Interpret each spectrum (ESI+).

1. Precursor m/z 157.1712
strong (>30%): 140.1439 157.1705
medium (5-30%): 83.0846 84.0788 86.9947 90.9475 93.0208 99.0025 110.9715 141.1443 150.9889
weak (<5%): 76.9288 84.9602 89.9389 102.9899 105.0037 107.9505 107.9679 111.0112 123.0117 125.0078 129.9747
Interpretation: Tentative composition C9H21N2+. This scan alone may not settle the call. It comes off at 17 s.
Annotated peaks: 83.0846 C6H11+; 140.1439 C9H18N+; 157.1705 precursor

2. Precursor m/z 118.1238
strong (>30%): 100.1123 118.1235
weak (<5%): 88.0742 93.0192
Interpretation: C6H16NO+; most likely C6H15NO as [M+H]+. No structure assigned. It comes off at 18 s.
Annotated peaks: 88.0742 C4H10NO+; 100.1123 C6H14N+; 118.1235 precursor
Structure candidates for C6H15NO [M+H]+, most likely first: N,N-Diethylethanolamine, CCN(CC)CCO: 0.38; not listed: 0.62

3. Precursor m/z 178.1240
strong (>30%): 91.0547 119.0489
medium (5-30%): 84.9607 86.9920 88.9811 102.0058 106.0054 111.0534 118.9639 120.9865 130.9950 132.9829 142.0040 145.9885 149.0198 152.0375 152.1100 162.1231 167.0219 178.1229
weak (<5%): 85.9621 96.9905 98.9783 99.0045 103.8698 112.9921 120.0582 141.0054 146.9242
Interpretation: Tentative composition C11H16NO+. It comes off at 20 s.
Annotated peaks: 91.0547 C7H7+; 119.0489 C8H7O+; 178.1229 precursor

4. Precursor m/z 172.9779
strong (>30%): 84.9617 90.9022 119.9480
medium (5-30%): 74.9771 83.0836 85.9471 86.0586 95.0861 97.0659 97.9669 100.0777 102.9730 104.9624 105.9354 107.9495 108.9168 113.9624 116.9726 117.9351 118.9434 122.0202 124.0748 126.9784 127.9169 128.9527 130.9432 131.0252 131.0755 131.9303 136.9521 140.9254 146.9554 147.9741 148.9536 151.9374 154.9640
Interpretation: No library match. Formula: undetermined. It comes off at 26 s.

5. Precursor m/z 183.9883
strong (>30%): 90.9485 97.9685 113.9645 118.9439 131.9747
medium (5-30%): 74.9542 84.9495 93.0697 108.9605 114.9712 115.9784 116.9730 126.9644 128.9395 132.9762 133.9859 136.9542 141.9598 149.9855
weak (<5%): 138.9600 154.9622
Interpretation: Reads as inorganic or metal-containing ion. It comes off at 43 s.

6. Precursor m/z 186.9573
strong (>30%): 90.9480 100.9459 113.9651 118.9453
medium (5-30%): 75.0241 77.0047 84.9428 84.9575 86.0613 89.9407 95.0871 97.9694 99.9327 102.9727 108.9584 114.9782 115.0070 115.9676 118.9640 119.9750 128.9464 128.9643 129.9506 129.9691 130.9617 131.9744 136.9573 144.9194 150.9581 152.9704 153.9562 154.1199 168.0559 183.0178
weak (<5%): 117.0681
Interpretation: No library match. Formula: undetermined. Mass differences fit H2S to 152.9704. It comes off at 46 s.

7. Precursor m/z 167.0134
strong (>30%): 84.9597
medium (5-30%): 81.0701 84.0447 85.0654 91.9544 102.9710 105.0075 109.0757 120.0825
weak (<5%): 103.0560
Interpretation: Reads as inorganic or metal-containing ion. It comes off at 58 s.

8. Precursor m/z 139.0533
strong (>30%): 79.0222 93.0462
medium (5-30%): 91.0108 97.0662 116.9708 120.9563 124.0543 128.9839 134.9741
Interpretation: C3H11N2O2S+; most likely C3H10N2O2S as [M+H]+. No structure assigned. This scan alone may not settle the call. It comes off at 66 s.
Annotated peaks: 79.0222 C2H7OS+

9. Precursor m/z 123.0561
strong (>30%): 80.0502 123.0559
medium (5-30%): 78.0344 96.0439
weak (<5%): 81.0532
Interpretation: Ion formula C6H7N2O+; adduct and structure open. This scan alone may not settle the call. It comes off at 76 s.
Annotated peaks: 78.0344 C5H4N+; 80.0502 C5H6N+; 96.0439 C5H6NO+; 123.0559 precursor

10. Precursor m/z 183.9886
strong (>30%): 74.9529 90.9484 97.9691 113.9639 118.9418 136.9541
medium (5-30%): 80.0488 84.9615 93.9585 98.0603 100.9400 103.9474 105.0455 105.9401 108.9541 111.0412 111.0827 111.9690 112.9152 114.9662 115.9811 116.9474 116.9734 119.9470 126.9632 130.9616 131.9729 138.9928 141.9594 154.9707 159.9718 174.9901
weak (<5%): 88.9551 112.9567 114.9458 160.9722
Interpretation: Reads as inorganic or metal-containing ion. This scan alone may not settle the call. It comes off at 79 s.

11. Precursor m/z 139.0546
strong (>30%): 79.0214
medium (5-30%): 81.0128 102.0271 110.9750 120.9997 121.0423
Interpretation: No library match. Ranked ion formulas (unconfirmed): C3H11N2O2S+ 0.39. It comes off at 98 s.

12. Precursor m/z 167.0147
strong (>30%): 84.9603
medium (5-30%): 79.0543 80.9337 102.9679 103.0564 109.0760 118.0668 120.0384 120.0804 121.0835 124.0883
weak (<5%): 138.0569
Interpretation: Reads as inorganic or metal-containing ion. It comes off at 104 s.

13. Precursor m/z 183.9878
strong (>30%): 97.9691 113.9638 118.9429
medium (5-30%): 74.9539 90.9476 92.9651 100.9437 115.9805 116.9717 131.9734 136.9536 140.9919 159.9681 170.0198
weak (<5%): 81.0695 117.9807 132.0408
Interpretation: Reads as inorganic or metal-containing ion. It comes off at 104 s.

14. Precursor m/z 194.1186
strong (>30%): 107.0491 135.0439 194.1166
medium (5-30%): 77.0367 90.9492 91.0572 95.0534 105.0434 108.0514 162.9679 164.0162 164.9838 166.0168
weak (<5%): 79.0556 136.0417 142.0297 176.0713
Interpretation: Ion formula C11H16NO2+; adduct and structure open. This scan alone may not settle the call. It comes off at 138 s.
Annotated peaks: 79.0556 C6H7+; 107.0491 C7H7O+; 135.0439 C8H7O2+; 194.1166 precursor
Structure candidates, most likely first: (4-carboxyphenyl)methyl-trimethylazanium, C[N+](C)(C)Cc1ccc(C(=O)O)cc1 as [M]+: 0.13; 2-phenyl-2-(trimethylazaniumyl)acetate, C[N+](C)(C)C(C(=O)[O-])c1ccccc1 as [M+H]+: 0.03; C[N+](C)(C)CC(=O)c1ccc(O)cc1 as [M]+ (in silico): 0.03; not listed: 0.81

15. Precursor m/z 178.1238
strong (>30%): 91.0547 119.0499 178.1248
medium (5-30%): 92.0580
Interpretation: Ion formula C11H16NO+; adduct and structure open. This scan alone may not settle the call. It comes off at 139 s.
Annotated peaks: 91.0547 C7H7+; 119.0499 C8H7O+; 178.1248 precursor

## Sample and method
MS platform: maXis
Run type: blank
Dataset: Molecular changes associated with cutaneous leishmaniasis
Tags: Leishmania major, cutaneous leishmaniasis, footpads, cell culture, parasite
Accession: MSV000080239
